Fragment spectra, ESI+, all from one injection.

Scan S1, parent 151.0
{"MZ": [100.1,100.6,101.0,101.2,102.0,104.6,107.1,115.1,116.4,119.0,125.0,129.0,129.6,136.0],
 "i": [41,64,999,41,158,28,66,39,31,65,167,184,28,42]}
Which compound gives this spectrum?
Reads as inorganic or metal-containing ion. A better scan would help confirm this. Elutes at 20.0 min.

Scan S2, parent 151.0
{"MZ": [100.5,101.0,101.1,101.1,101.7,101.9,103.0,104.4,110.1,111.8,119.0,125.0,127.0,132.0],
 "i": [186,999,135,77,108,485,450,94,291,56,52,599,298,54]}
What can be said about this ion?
Reads as inorganic or metal-containing ion. A better scan would help confirm this. Elutes at 20.0 min.

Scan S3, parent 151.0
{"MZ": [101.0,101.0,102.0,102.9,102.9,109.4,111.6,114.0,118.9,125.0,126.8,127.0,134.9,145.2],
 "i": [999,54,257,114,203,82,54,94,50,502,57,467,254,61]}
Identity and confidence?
Reads as inorganic or metal-containing ion. A better scan would help confirm this. Elutes at 20.1 min.

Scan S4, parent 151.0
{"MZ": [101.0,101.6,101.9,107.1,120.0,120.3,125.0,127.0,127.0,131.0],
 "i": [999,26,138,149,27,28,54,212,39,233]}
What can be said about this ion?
Reads as inorganic or metal-containing ion. A better scan would help confirm this. Elutes at 20.2 min.

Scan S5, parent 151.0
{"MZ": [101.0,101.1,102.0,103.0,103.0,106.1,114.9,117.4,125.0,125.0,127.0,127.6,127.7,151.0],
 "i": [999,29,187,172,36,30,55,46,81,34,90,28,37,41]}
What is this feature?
Reads as inorganic or metal-containing ion. A better scan would help confirm this. Elutes at 20.3 min.

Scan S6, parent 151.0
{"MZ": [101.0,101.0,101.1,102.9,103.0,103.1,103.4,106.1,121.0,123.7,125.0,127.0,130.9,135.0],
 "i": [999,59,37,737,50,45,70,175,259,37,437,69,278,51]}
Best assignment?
Reads as inorganic or metal-containing ion. A better scan would help confirm this. Elutes at 20.4 min.

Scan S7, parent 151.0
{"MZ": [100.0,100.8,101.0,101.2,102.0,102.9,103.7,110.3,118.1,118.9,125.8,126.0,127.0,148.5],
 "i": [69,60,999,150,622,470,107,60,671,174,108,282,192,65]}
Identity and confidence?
Reads as inorganic or metal-containing ion. A better scan would help confirm this. Elutes at 20.4 min.

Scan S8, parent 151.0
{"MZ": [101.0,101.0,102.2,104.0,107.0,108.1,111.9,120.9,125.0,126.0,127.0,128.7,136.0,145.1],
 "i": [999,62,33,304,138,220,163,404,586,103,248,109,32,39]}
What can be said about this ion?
Reads as inorganic or metal-containing ion. A better scan would help confirm this. Elutes at 20.5 min.

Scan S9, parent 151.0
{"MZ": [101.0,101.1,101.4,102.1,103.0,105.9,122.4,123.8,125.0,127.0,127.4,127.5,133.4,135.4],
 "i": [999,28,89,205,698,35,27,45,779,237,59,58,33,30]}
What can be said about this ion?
Reads as inorganic or metal-containing ion. A better scan would help confirm this. Elutes at 20.7 min.

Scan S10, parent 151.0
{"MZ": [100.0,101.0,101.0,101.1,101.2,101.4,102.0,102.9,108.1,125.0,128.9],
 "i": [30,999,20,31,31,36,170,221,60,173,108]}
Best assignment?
Reads as inorganic or metal-containing ion. A better scan would help confirm this. Elutes at 20.8 min.

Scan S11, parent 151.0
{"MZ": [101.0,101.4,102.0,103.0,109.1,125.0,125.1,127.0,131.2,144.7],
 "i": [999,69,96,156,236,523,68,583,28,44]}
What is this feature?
Reads as inorganic or metal-containing ion. A better scan would help confirm this. Elutes at 20.9 min.

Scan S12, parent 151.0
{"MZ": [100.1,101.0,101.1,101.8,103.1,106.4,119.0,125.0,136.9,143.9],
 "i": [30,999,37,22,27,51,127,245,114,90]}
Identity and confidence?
Reads as inorganic or metal-containing ion. A better scan would help confirm this. Elutes at 21.0 min.

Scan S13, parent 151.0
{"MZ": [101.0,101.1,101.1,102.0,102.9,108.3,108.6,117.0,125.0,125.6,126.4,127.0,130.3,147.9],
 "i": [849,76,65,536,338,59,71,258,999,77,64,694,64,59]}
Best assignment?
Reads as inorganic or metal-containing ion. A better scan would help confirm this. Elutes at 21.1 min.

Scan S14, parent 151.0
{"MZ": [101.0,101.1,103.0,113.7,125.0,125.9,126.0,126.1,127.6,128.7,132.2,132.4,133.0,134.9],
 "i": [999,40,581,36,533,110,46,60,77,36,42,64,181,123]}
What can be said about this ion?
Reads as inorganic or metal-containing ion. A better scan would help confirm this. Elutes at 21.2 min.

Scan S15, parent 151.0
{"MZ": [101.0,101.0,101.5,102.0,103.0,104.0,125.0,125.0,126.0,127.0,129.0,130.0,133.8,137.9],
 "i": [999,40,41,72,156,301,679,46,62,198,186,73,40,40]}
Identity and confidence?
Reads as inorganic or metal-containing ion. A better scan would help confirm this. Elutes at 21.3 min.

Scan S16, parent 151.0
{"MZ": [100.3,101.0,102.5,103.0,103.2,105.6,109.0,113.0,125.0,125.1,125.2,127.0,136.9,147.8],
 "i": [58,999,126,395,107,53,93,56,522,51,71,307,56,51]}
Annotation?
Reads as inorganic or metal-containing ion. A better scan would help confirm this. Elutes at 21.5 min.

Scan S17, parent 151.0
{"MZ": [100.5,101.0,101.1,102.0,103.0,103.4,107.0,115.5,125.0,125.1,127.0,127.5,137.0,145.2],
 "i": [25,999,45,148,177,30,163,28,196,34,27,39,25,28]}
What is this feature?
Reads as inorganic or metal-containing ion. A better scan would help confirm this. Elutes at 21.7 min.

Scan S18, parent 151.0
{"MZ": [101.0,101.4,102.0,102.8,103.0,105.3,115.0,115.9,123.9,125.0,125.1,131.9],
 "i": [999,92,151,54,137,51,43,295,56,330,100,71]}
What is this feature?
Reads as inorganic or metal-containing ion. A better scan would help confirm this. Elutes at 22.0 min.

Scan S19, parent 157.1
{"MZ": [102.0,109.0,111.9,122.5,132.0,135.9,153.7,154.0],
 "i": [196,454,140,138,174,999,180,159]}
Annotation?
Tentative composition C6H14NaO3+. This ion alone may not settle the call. Elutes at 22.0 min.

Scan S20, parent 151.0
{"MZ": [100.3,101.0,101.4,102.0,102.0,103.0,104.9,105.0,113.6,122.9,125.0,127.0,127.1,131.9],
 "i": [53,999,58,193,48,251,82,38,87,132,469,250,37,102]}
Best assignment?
Reads as inorganic or metal-containing ion. A better scan would help confirm this. Elutes at 22.2 min.

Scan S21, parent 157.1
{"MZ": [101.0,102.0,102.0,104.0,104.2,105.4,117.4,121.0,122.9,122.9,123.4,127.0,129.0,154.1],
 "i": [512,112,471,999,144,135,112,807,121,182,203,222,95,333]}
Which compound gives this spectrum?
Tentative composition C6H14NaO3+. This ion alone may not settle the call. Elutes at 22.2 min.

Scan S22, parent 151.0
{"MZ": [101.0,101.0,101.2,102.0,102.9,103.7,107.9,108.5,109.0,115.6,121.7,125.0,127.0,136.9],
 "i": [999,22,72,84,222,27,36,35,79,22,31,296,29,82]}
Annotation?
Reads as inorganic or metal-containing ion. A better scan would help confirm this. Elutes at 22.3 min.

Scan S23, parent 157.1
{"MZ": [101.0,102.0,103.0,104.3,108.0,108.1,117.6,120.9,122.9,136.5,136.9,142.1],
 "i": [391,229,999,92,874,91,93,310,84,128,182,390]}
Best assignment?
Tentative composition C6H14NaO3+. This ion alone may not settle the call. Elutes at 22.4 min.

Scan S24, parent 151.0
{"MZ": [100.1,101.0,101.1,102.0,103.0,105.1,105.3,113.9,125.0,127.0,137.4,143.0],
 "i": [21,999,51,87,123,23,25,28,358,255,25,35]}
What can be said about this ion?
Reads as inorganic or metal-containing ion. A better scan would help confirm this. Elutes at 22.5 min.

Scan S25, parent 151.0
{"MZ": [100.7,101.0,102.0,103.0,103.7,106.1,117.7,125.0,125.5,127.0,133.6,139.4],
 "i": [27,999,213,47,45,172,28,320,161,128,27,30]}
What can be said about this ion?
Reads as inorganic or metal-containing ion. A better scan would help confirm this. Elutes at 22.6 min.

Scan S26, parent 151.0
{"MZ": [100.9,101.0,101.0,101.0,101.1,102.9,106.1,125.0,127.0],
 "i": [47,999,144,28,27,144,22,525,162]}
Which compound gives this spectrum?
Reads as inorganic or metal-containing ion. A better scan would help confirm this. Elutes at 22.7 min.

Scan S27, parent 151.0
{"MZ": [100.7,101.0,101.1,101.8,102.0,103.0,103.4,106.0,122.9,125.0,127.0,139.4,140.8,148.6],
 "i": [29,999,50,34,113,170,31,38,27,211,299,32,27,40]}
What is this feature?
Reads as inorganic or metal-containing ion. A better scan would help confirm this. Elutes at 22.8 min.

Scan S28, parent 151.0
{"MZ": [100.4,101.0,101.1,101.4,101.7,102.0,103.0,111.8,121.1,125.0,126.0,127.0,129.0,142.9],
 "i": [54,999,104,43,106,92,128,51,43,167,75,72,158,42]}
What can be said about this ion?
Reads as inorganic or metal-containing ion. A better scan would help confirm this. Elutes at 22.9 min.

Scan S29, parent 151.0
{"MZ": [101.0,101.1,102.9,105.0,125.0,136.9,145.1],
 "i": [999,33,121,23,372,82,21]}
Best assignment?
Reads as inorganic or metal-containing ion. A better scan would help confirm this. Elutes at 23.2 min.

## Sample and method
MS platform: 6530 QTOF/MS
Sample metadata: run type: blank
Study: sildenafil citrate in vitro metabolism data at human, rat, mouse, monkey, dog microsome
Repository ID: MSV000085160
